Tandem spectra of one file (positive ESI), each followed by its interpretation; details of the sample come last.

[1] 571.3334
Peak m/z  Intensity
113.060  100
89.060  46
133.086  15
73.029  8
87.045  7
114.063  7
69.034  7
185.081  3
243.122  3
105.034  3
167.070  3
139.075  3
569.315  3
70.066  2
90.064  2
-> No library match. No formula scored well. Small ions: 113.060 C6H9O2+, 89.060 C4H9O2+, 87.045 C4H7O2+, 73.029 C3H5O2+, 69.034 C4H5O+. Commonly read as 89.060 (polyethylene glycol unit), though other structures fit. It comes off at 333 s.

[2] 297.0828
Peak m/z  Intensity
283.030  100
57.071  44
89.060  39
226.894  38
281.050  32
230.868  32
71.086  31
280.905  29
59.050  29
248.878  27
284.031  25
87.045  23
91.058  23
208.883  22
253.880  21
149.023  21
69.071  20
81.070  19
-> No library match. No formula scored well. Small ions: 89.060 C4H9O2+, 87.045 C4H7O2+, 81.070 C6H9+, 71.086 C5H11+, 69.071 C5H9+, 59.050 C3H7O+, 57.071 C4H9+. Commonly read as 89.060 (polyethylene glycol unit), though other structures fit. It comes off at 335 s.

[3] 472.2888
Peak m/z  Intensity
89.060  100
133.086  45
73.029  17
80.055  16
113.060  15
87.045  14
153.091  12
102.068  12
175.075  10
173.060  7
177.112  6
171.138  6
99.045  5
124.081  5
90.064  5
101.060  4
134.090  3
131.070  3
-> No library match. No formula scored well. Small ions: 113.060 C6H9O2+, 99.045 C5H7O2+, 89.060 C4H9O2+, 87.045 C4H7O2+, 73.029 C3H5O2+. Commonly read as 89.060 (polyethylene glycol unit), though other structures fit. It comes off at 336 s.

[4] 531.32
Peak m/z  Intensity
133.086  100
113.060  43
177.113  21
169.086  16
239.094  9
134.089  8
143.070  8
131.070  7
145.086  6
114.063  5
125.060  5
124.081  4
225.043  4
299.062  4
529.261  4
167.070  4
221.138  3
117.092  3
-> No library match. No formula scored well. Small ions: 131.070 C6H11O3+, 113.060 C6H9O2+. It comes off at 337 s.

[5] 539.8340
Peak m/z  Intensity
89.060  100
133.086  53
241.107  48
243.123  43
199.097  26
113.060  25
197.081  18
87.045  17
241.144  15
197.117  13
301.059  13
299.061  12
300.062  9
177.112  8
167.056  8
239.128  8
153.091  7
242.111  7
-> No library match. No formula scored well. Small ions: 113.060 C6H9O2+, 89.060 C4H9O2+, 87.045 C4H7O2+. Commonly read as 89.060 (polyethylene glycol unit), though other structures fit. It comes off at 336 s.

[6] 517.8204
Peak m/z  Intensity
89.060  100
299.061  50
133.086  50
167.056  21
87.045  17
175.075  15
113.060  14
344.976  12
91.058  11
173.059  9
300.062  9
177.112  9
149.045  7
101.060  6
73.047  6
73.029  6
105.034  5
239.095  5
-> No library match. No formula scored well. Small ions: 113.060 C6H9O2+, 101.060 C5H9O2+, 89.060 C4H9O2+, 87.045 C4H7O2+, 73.029 C3H5O2+. Commonly read as 89.060 (polyethylene glycol unit), though other structures fit. It comes off at 332 s.

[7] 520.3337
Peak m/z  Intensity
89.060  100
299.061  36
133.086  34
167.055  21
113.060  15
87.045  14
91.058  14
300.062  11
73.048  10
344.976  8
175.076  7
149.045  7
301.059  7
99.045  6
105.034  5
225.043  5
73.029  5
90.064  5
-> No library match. No formula scored well. Small ions: 113.060 C6H9O2+, 99.045 C5H7O2+, 89.060 C4H9O2+, 87.045 C4H7O2+. Commonly read as 89.060 (polyethylene glycol unit), though other structures fit. It comes off at 334 s.

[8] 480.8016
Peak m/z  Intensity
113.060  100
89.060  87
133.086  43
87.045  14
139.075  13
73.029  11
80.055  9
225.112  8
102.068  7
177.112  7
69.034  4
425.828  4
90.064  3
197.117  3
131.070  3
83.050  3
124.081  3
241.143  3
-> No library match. No formula scored well. Small ions: 113.060 C6H9O2+, 89.060 C4H9O2+, 87.045 C4H7O2+, 73.029 C3H5O2+. Commonly read as 89.060 (polyethylene glycol unit), though other structures fit. It comes off at 334 s.

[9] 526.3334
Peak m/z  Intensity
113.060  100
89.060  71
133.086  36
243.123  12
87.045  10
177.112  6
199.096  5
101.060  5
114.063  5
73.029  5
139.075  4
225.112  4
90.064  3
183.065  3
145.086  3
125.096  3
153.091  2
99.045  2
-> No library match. No formula scored well. Small ions: 113.060 C6H9O2+, 101.060 C5H9O2+, 89.060 C4H9O2+, 87.045 C4H7O2+. Commonly read as 89.060 (polyethylene glycol unit), though other structures fit. It comes off at 332 s.

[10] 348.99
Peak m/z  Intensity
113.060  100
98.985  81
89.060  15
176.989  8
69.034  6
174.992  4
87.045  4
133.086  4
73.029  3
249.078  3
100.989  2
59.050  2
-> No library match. No formula scored well. Small ions: 113.060 C6H9O2+, 89.060 C4H9O2+, 69.034 C4H5O+. Commonly read as 89.060 (polyethylene glycol unit), though other structures fit. It comes off at 333 s.

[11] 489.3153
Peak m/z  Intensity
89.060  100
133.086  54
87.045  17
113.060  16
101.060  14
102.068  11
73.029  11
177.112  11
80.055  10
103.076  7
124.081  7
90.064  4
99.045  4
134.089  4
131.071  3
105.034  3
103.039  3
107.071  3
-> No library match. No formula scored well. Small ions: 113.060 C6H9O2+, 103.076 C5H11O2+, 101.060 C5H9O2+, 89.060 C4H9O2+, 87.045 C4H7O2+, 73.029 C3H5O2+. Commonly read as 89.060 (polyethylene glycol unit), though other structures fit. It comes off at 335 s.

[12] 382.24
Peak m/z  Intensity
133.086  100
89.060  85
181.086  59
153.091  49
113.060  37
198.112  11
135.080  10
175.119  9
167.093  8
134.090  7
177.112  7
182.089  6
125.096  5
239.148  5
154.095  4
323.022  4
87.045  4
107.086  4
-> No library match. No formula scored well. Small ions: 113.060 C6H9O2+, 89.060 C4H9O2+. Commonly read as 89.060 (polyethylene glycol unit), though other structures fit. It comes off at 333 s.

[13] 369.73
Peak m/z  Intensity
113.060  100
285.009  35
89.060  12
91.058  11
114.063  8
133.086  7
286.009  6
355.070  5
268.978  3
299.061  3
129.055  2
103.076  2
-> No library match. No formula scored well. Small ions: 113.060 C6H9O2+, 89.060 C4H9O2+. It comes off at 334 s.

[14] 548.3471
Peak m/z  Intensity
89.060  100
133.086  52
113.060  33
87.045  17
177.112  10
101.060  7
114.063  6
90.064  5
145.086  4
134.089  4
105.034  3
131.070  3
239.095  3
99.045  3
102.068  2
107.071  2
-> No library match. No formula scored well. Small ions: 113.060 C6H9O2+, 101.060 C5H9O2+, 89.060 C4H9O2+, 87.045 C4H7O2+. Commonly read as 89.060 (polyethylene glycol unit), though other structures fit. It comes off at 336 s.

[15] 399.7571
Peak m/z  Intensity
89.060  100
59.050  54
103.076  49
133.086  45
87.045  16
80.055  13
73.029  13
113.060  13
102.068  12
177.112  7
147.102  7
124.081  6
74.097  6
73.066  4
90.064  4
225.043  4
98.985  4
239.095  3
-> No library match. No formula scored well. Small ions: 113.060 C6H9O2+, 103.076 C5H11O2+, 89.060 C4H9O2+, 87.045 C4H7O2+, 74.097 C4H12N+, 73.029 C3H5O2+, 59.050 C3H7O+. Commonly read as 89.060 (polyethylene glycol unit), though other structures fit. It comes off at 337 s.

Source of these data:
Organism or sample type: Theonella swinhoei
Acquired on: Q Exactive
Study design: Extracts of whole Theonella swinhoei (yellow chemotype) sponge were compared with two Entotheonella-enriched cell fractions obtained by differential centrifugation. The aim is to link the sponge's polyketides and modified peptides to the Entotheonella symbiont.
Sample: material: whole sponge; strain: yellow chemotype
Dataset: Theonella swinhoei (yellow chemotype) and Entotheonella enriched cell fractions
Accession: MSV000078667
